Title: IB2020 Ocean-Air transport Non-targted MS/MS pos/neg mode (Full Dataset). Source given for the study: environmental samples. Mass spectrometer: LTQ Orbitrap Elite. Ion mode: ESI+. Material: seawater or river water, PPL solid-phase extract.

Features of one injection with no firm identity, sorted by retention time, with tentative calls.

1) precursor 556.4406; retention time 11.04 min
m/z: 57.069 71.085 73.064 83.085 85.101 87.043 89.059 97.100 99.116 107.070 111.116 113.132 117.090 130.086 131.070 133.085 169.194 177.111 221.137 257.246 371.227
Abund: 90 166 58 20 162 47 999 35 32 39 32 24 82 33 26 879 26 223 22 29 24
annotation: [C4H9+] [C5H11+] [C4H9O+] - [C6H13+] [C4H7O2+] [C4H9O2+] - - - - - [C6H13O2+] - - [C6H13O3+] - [C8H17O4+] - - -
Tentatively Octaethylene glycol monododecyl ether, CCCCCCCCCCCCOCCOCCOCCOCCOCCOCCOCCOCCO or a related isomer (C28H58O9, [M+NH4]+). Likely class: Organooxygen compounds. Estimated probability 0.57.
Possible structures for C28H58O9 [M+NH4]+ (probability): Octaethylene glycol monododecyl ether, CCCCCCCCCCCCOCCOCCOCCOCCOCCOCCOCCOCCO, p=0.57 | none of these, p=0.43

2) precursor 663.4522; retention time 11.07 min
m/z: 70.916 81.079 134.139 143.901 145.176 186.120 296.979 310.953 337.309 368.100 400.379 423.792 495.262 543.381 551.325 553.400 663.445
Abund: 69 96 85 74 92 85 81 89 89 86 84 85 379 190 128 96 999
Composition C42H64O4P+; not identified further. A better scan would help confirm this.

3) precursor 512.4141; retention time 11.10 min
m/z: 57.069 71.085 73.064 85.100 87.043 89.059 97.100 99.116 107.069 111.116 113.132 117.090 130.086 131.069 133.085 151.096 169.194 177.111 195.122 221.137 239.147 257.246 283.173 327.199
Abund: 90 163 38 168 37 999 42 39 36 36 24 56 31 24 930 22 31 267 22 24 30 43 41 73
annotation: [C4H9+] [C5H11+] - [C6H13+] - [C4H9O2+] [C7H13+] - - - - [C6H13O2+] - - [C6H13O3+] - - [C8H17O4+] - - - [C16H33O2+] [C12H27O7+] [C14H31O8+]
Tentatively Dodecylheptaglycol, CCCCCCCCCCCCOCCOCCOCCOCCOCCOCCOCCO or a related isomer (C26H54O8, [M+NH4]+). Likely class: Organooxygen compounds. Estimated probability 0.69.
Possible structures for C26H54O8 [M+NH4]+ (probability): Dodecylheptaglycol, CCCCCCCCCCCCOCCOCCOCCOCCOCCOCCOCCO, p=0.69 | none of these, p=0.31

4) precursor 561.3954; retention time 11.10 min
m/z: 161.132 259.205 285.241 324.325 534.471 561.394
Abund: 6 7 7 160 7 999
Composition C28H58NaO9+; not identified further. Another ion of the same compound would help confirm this.

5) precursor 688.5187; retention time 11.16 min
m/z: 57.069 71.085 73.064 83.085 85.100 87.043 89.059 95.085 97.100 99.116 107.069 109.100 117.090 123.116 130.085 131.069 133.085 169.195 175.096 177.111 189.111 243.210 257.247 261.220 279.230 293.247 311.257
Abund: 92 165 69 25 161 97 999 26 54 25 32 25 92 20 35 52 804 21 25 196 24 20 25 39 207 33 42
annotation: [C4H9+] [C5H11+] [C4H9O+] - [C6H13+] [C4H7O2+] [C4H9O2+] - [C7H13+] - - - [C6H13O2+] - - [C6H11O3+] [C6H13O3+] - - [C8H17O4+] - - - - [C18H31O2+] - [C19H35O3+]
Tentatively CCCCCCCCCCCCOCCOCCOCCOCCOCCOCCOCCOCCOCCOCCOCCO or a related isomer (C34H70O12, [M+NH4]+). Likely class: Organooxygen compounds. Estimated probability 0.55.
Possible structures for C34H70O12 [M+NH4]+ (probability): CCCCCCCCCCCCOCCOCCOCCOCCOCCOCCOCCOCCOCCOCCOCCO, p=0.55 | none of these, p=0.45

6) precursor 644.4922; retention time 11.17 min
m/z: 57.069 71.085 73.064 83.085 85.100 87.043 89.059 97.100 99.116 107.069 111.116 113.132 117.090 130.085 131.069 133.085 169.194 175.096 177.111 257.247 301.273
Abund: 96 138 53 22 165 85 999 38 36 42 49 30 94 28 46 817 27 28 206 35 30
annotation: [C4H9+] [C5H11+] [C4H9O+] - [C6H13+] [C4H7O2+] [C4H9O2+] - - [C4H11O3+] [C8H15+] - [C6H13O2+] - [C6H11O3+] [C6H13O3+] - - [C8H17O4+] - -
Tentatively CCCCCCCCCCCCOCCOCCOCCOCCOCCOCCOCCOCCOCCOCCO or a related isomer (C32H66O11, [M+NH4]+). Likely class: Organooxygen compounds. Estimated probability 0.52.
Possible structures for C32H66O11 [M+NH4]+ (probability): CCCCCCCCCCCCOCCOCCOCCOCCOCCOCCOCCOCCOCCOCCO, p=0.52 | none of these, p=0.48

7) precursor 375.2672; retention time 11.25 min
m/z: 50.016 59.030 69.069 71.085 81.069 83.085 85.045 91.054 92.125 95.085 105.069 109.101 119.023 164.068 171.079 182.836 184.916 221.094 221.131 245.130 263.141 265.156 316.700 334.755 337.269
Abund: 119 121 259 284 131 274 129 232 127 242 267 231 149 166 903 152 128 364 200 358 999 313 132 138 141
annotation: [C4H2+•] - [C5H9+] [C5H11+] [C6H9+] [C6H11+] - [C7H7+] - [C7H11+] [C8H9+] [C8H13+] - - [C12H11O+] - - [C16H13O+] [C17H17+] - [C19H19O+] - - - -
Tentative composition C27H35O+. A better scan would help confirm this. Estimated probability 0.75.

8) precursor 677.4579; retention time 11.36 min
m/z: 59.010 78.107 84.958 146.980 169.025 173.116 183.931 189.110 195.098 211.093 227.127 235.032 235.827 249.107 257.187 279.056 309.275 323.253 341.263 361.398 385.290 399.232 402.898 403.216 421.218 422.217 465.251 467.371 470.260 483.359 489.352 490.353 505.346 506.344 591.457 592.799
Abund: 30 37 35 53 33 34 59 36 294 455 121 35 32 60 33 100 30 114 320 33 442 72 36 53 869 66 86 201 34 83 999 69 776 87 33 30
annotation: - - - - - - - - [C9H16NaO3+] [C9H16NaO4+] [C12H19O4+] - - [C12H18NaO4+] - - - [C18H36NaO3+] - - [C20H42NaO5+] [C19H36NaO7+] - - [C21H34NaO7+] - - [C28H51O5+] - - [C28H50NaO5+] - [C28H50NaO6+] - - -
Tentative composition C37H66NaO9+.

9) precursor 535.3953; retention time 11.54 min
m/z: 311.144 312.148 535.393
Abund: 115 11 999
annotation: [C14H24NaO6+] - [C30H56NaO6+ (precursor)]
Tentative composition C30H56NaO6+. Estimated probability 0.68.
Possible structures for C30H56O6 [M+Na]+ (probability): tris(2-ethylhexyl) propane-1,2,3-tricarboxylate, CCCCC(CC)COC(=O)CC(CC(=O)OCC(CC)CCCC)C(=O)OCC(CC)CCCC, p=0.21 | CCCCC(CC)COC(=O)CC(C(=O)OCC(CC)CCCC)C(C(=O)OC)C(CC)CCCC, p=0.03 | none of these, p=0.76

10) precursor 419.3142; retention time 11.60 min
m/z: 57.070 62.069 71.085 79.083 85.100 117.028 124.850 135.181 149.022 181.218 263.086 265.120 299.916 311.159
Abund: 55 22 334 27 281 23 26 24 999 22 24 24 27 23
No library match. Ranked ion formulas (unconfirmed): C26H43O4+, score 0.90. The first would be C26H42O4 as [M+H]+. Assuming C26H43O4+: fragment formulas: 149.022 C8H5O3+, 85.100 C6H13+, 71.085 C5H11+, 57.070 C4H9+.

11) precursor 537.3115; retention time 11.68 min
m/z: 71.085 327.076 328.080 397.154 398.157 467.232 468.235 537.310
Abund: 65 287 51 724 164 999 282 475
annotation: [C5H11+] [C18H16O4P+] - [C23H26O4P+] - [C28H36O4P+ (C5H10 lost)] - [C33H46O4P+ (precursor)]
Tentatively tris[4-(2-methylbutan-2-yl)phenyl] phosphate, CCC(C)(C)c1ccc(OP(=O)(Oc2ccc(C(C)(C)CC)cc2)Oc2ccc(C(C)(C)CC)cc2)cc1 or a related isomer (C33H45O4P, [M+H]+). Estimated probability 0.50.
Possible structures for C33H45O4P [M+H]+ (probability): tris[4-(2-methylbutan-2-yl)phenyl] phosphate, CCC(C)(C)c1ccc(OP(=O)(Oc2ccc(C(C)(C)CC)cc2)Oc2ccc(C(C)(C)CC)cc2)cc1, p=0.42 | tris[2-(2-methylbutan-2-yl)phenyl] phosphate, CCC(C)(C)c1ccccc1OP(=O)(Oc1ccccc1C(C)(C)CC)Oc1ccccc1C(C)(C)CC, p=0.10 | none of these, p=0.48

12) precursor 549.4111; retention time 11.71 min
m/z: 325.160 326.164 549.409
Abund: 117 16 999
annotation: [C15H26NaO6+] - [C31H58NaO6+ (precursor)]
Tentative composition C31H58NaO6+. Estimated probability 0.83.

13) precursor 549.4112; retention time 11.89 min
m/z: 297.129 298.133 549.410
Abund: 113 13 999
annotation: [C13H22NaO6+] - [C31H58NaO6+ (precursor)]
Tentative composition C31H58NaO6+. A better scan would help confirm this. Estimated probability 0.87.

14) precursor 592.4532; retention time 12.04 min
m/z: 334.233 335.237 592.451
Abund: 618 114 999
annotation: [C18H33NNaO3+] - [C33H63NNaO6+ (precursor)]
Likely formula C33H63NO6 ([M+Na]+, ion C33H63NNaO6+). Likely class: Carboxylic acids and derivatives. Estimated probability 0.90.
Possible structures for C33H63NO6 [M+Na]+ (probability): CC(C)CCCCCCCCCCC(CC(=O)NCC(=O)O)OC(=O)CC(O)CCCCCCCCCC(C)C (in silico), p=0.12 | COC(=O)CNC(=O)CC(CCCCCCCCCC(C)C)OC(=O)CC(O)CCCCCCCCCC(C)C (in silico), p=0.05 | none of these, p=0.83

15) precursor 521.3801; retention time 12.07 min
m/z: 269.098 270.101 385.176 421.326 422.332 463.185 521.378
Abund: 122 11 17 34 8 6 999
annotation: [C11H18NaO6+] - - [C24H46NaO4+] - - [C29H54NaO6+ (precursor)]
Likely formula C29H54O6 ([M+Na]+, ion C29H54NaO6+). Likely class: Fatty Acyls. A better scan would help confirm this. Estimated probability 0.92.
